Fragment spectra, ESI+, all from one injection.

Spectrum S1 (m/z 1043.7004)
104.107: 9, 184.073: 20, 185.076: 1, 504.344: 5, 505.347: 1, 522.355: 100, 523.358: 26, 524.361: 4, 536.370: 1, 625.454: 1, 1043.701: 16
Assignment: The ion is C52H105N2O14P2+. Some main peaks are unassigned, so the spectrum may be mixed. tR 403 s.

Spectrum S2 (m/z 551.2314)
104.107: 4 C5H14NO+, 184.074: 26, 185.075: 5, 407.113: 7, 408.131: 2, 416.129: 30, 417.130: 6, 420.198: 13, 421.198: 5, 431.187: 5, 432.194: 3, 440.118: 3, 508.177: 100 C29H26FN2NaO4+•, 509.183: 48, 510.183: 9, 533.220: 13 C32H31FN2NaO3+ (H2O lost), 534.223: 7, 551.231: 88 precursor
Assignment: Tentative composition C32H33FN2NaO4+. Likely class: Pyrroles. This ion alone may not settle the call. tR 420 s.

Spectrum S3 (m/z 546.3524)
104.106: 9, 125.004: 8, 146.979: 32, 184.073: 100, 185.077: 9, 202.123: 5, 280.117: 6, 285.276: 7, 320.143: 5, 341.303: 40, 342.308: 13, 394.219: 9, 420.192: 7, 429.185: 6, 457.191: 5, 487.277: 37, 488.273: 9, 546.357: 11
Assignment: The ion is C28H53NO7P+. This scan alone may not settle the call. tR 429 s.

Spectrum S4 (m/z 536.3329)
86.099: 3, 104.107: 16 C5H14NO+, 125.001: 7, 152.055: 2, 184.074: 100 C5H15NO4P+, 185.076: 5, 258.113: 5 C15H16NO3+, 437.200: 3, 473.383: 2, 518.326: 4 C26H49NO7P+ (H2O lost), 536.338: 14 precursor
Assignment: A weak lead: LPC 18:2;O, C26H50NO8P, [M+H]+. tR 340 s.

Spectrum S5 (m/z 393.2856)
208.144: 1, 209.131: 10, 210.134: 2, 218.130: 4 C12H16N3O+ (C9H21NO2 lost), 275.172: 3, 292.204: 14 C18H28O3+•, 293.188: 12 C16H25N2O3+ (C5H12N2 lost), 294.192: 2, 302.186: 18 C19H26O3+•, 303.192: 4, 343.232: 1, 358.246: 3, 376.260: 100 C21H34N3O3+ (NH3 lost), 377.261: 18, 378.268: 4
Assignment: [M+NH4]+ of C21H33N3O3; best candidate, uncertain: CC(C)(C)C(=O)Nc1cc(NC(=O)C(C)(C)C)cc(NC(=O)C(C)(C)C)c1. Likely class: Benzene and substituted derivatives. tR 329 s.
Candidates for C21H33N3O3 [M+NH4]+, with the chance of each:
- CC(C)(C)C(=O)Nc1cc(NC(=O)C(C)(C)C)cc(NC(=O)C(C)(C)C)c1: 0.67
- N-[3,5-bis(2-methylbutanoylamino)phenyl]-2-methylbutanamide, CCC(C)C(=O)Nc1cc(NC(=O)C(C)CC)cc(NC(=O)C(C)CC)c1: 0.05
- other: 0.28

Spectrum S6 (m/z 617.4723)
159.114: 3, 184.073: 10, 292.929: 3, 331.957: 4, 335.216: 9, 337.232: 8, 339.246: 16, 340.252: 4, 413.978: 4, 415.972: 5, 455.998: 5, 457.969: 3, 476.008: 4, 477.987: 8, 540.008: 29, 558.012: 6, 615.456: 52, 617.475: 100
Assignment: Tentative composition C36H66NaO6+. This scan alone may not settle the call. tR 526 s.

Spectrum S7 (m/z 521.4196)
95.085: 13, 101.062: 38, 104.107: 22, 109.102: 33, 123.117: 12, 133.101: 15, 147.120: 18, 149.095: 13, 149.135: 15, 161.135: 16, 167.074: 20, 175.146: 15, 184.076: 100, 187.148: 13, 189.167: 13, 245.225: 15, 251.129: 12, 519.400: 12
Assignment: By mass alone: 133.101 C10H13+, 123.117 C9H15+, 104.107 C5H14NO+, 95.085 C7H11+. tR 496 s.

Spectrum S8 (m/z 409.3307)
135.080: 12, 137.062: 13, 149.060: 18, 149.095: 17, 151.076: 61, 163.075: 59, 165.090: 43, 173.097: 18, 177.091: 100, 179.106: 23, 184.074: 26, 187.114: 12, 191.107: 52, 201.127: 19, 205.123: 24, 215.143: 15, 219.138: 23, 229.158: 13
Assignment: Candidate ion formulas, none certain: C25H45O4+ (score 0.80, explains 82%). The first would be C25H44O4 as [M+H]+. Assuming C25H45O4+: peaks explained: 219.138 C14H19O2+, 215.143 C15H19O+, 205.123 C13H17O2+, 201.127 C14H17O+, 191.107 C12H15O2+, 179.106 C11H15O2+, 177.091 C11H13O2+, 173.097 C12H13O+, 165.090 C10H13O2+, 163.075 C10H11O2+, 151.076 C9H11O2+, 149.060 C9H9O2+, 135.080 C9H11O+. tR 509 s.

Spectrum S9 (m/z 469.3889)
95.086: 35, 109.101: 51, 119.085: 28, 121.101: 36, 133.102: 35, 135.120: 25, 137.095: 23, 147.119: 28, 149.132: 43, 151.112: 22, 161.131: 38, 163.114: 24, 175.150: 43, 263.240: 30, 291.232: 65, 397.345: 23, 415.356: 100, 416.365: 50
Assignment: Tentative composition C28H53O5+. This scan alone may not settle the call. tR 495 s.

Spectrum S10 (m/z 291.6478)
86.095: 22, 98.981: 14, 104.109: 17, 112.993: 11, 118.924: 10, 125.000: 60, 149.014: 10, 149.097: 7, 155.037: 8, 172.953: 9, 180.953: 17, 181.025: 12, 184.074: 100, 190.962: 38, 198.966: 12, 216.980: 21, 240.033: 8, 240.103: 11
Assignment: Unknown. tR 376 s.

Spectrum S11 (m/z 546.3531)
86.098: 3, 104.106: 11 C5H14NO+, 109.105: 4, 123.120: 6, 124.999: 5, 146.982: 100 C2H5NaO4P+, 184.074: 62, 185.079: 4, 240.097: 6, 258.106: 5, 341.306: 82 C21H41O3+, 342.309: 19, 343.312: 6, 391.253: 3, 486.276: 3, 487.281: 50 C23H45NaO7P+ (C3H9N lost), 488.281: 11, 546.349: 12 precursor
Assignment: Probably LPC 18:0, C26H54NO7P, as [M+Na]+. tR 427 s.

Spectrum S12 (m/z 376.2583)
125.071: 3 C6H9N2O+, 208.146: 8 C11H18N3O+ (C10H16O2 lost), 209.130: 30 C11H17N2O2+ (C10H17NO lost), 210.115: 5, 218.129: 14 C12H16N3O+ (C9H18O2 lost), 219.114: 7 C12H15N2O2+ (C9H19NO lost), 262.252: 18 C18H32N+ (C3H2N2O3 lost), 263.258: 3, 274.193: 3 C16H24N3O+ (C5H10O2 lost), 275.178: 17, 276.177: 4, 292.202: 43 C16H26N3O2+ (C5H8O lost), 293.187: 20 C16H25N2O3+ (C5H9N lost), 294.191: 3, 302.186: 40 C17H24N3O2+ (C4H10O lost), 303.190: 5, 358.251: 4 C21H32N3O2+ (H2O lost), 376.259: 100 precursor
Assignment: [M+H]+ of C21H33N3O3; best candidate, uncertain: CC(C)(C)C(=O)Nc1cc(NC(=O)C(C)(C)C)cc(NC(=O)C(C)(C)C)c1. Likely class: Benzene and substituted derivatives. tR 327 s.
Candidates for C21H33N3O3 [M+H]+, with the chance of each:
- CC(C)(C)C(=O)Nc1cc(NC(=O)C(C)(C)C)cc(NC(=O)C(C)(C)C)c1: 0.69
- other: 0.31

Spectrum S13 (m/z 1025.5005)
101.060: 4, 104.109: 8, 184.071: 21 C7H10N3O3+, 394.131: 3, 394.219: 100, 395.219: 34, 396.192: 4, 396.227: 3, 420.194: 26, 421.209: 6, 487.275: 7, 513.255: 48, 514.259: 17, 530.356: 4, 535.242: 25, 536.238: 13, 546.344: 10
Assignment: C64H67F2N4O6+; most likely C32H33FN2O3 as [2M+H]+. No structure assigned. Likely class: Pyrroles. This ion alone may not settle the call. tR 432 s.

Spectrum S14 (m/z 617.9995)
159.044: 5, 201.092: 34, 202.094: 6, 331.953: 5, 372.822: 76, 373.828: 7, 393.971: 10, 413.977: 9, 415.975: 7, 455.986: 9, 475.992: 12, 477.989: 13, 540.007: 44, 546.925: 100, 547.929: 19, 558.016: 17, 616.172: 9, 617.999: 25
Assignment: Likely inorganic or metal-containing ion. tR 354 s.

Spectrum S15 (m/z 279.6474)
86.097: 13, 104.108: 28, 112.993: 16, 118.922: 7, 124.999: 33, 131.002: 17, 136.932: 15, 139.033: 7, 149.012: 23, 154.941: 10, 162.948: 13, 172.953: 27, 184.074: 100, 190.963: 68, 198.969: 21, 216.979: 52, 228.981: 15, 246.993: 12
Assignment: No annotation. tR 382 s.

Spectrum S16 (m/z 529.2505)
131.070: 9 C6H11O3+, 184.074: 21 C9H12O4+•, 240.106: 8, 250.103: 65 C17H13FN+, 276.120: 34 C19H15FN+, 277.121: 13, 290.139: 8 C16H20NO4+, 292.150: 19 C20H19FN+, 318.130: 11, 336.137: 8, 350.154: 16, 368.162: 25, 369.171: 14, 387.285: 9, 410.213: 100, 411.210: 36 C24H28FN2O3+ (C8H6O lost), 436.190: 39 C29H26NO3+ (C3H8FNO lost), 437.197: 14
Assignment: Tentatively COC(=O)CC(O)CCn1c(-c2ccc(F)cc2)c(-c2ccccc2)c(C(=O)Nc2ccccc2)c1C(C)C or a related isomer (C32H33FN2O4, [M+H]+). Likely class: Pyrroles. tR 392 s.
Candidates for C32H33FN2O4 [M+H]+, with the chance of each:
- COC(=O)CC(O)CCn1c(-c2ccc(F)cc2)c(-c2ccccc2)c(C(=O)Nc2ccccc2)c1C(C)C: 0.16
- CC(C)c1c(C(=O)Nc2ccccc2)c(-c2ccccc2)c(-c2ccc(F)cc2)n1CCC(O)CCC(=O)O (in silico): 0.05
- CC(C)c1c(C(=O)Nc2ccccc2)c(-c2ccccc2)c(-c2ccc(F)cc2)n1CCC(CO)CC(=O)O: 0.04
- CC(C)c1c(C(=O)Nc2ccccc2)c(-c2ccccc2)c(-c2ccc(F)cc2)n1CCCC(O)CC(=O)O (in silico): 0.03
- other: 0.72

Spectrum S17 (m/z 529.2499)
115.077: 11 C6H11O2+, 136.040: 3, 238.104: 4 C16H13FN+, 276.120: 3, 292.151: 3, 320.145: 31, 321.149: 8, 351.163: 3, 352.171: 43, 353.173: 10, 378.150: 3, 394.217: 100, 395.220: 27, 396.225: 5, 408.196: 4, 420.197: 43, 421.202: 14, 529.246: 3 precursor
Assignment: C32H34FN2O4+; most likely C32H33FN2O4 as [M+H]+. No structure assigned. Likely class: Pyrroles. tR 420 s.
Candidates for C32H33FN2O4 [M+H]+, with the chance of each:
- COC(=O)CCCCn1c(-c2ccc(F)cc2)c(-c2ccccc2)c(C(=O)Nc2ccc(O)cc2)c1C(C)C (in silico): 0.11
- COC(=O)CCCCn1c(-c2ccc(F)cc2)c(-c2ccccc2)c(C(=O)Nc2ccccc2O)c1C(C)C (in silico): 0.04
- other: 0.85

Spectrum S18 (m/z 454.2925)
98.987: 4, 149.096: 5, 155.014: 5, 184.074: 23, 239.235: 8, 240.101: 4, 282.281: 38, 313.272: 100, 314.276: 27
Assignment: The ion is C21H45NO7P+. tR 387 s.

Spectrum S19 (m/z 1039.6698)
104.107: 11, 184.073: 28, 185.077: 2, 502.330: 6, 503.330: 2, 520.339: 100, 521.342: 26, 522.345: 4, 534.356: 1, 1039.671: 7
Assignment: Tentative composition C52H101N2O14P2+. Some main peaks are unassigned, so the spectrum may be mixed. tR 381 s.

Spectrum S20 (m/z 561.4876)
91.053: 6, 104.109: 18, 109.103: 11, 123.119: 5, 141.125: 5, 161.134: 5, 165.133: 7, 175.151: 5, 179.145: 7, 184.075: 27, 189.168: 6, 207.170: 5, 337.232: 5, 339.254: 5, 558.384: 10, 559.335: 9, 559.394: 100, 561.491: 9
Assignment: Tentative composition C36H65O4+. Some main peaks are unassigned, so the spectrum may be mixed. tR 476 s.

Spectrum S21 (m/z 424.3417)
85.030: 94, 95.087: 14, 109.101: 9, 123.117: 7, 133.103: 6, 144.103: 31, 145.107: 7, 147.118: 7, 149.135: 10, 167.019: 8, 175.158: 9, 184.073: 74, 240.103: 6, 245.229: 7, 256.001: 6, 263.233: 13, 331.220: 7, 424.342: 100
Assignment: By mass alone: 144.103 C7H14NO2+, 123.117 C9H15+, 109.101 C8H13+, 85.030 C4H5O2+. tR 391 s.

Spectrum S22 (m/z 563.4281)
247.167: 16 C14H24NaO2+, 247.244: 1, 248.172: 3, 265.253: 1, 283.188: 1, 339.250: 100 C18H36NaO4+, 340.254: 19, 341.258: 2, 561.412: 4, 563.426: 23 precursor
Assignment: Tentative composition C32H60NaO6+. tR 502 s.

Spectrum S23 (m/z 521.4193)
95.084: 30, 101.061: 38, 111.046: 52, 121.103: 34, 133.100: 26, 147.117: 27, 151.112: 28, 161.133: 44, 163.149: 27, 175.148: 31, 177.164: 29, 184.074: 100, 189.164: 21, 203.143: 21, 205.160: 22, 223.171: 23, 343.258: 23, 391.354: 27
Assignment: By mass alone: 163.149 C12H19+, 161.133 C12H17+, 147.117 C11H15+, 101.061 C5H9O2+. tR 495 s.

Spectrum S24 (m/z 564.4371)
86.097: 6 C5H12N+, 104.107: 64 C5H14NO+, 105.109: 5, 125.000: 11 C2H6O4P+, 135.114: 6, 143.071: 5 C7H11O3+, 184.073: 100 C5H15NO4P+, 185.078: 10, 196.054: 5, 263.162: 6, 282.273: 5, 283.189: 13, 299.305: 5, 310.308: 6, 311.221: 6, 339.255: 28, 562.403: 6, 564.437: 48 precursor
Assignment: A weak lead: LPC O-22:1, C30H62NO6P, [M+H]+. tR 520 s.

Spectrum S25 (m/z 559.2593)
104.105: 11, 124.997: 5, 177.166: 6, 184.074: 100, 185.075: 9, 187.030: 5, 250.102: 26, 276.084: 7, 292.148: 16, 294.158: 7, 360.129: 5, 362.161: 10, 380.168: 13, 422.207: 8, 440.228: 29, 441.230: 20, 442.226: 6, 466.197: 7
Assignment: Unassigned. tR 350 s.

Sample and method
Organism: Homo sapiens
Acquired on: maXis
Run details: material: plasma
Dataset: S aureus infection biomarkers
MassIVE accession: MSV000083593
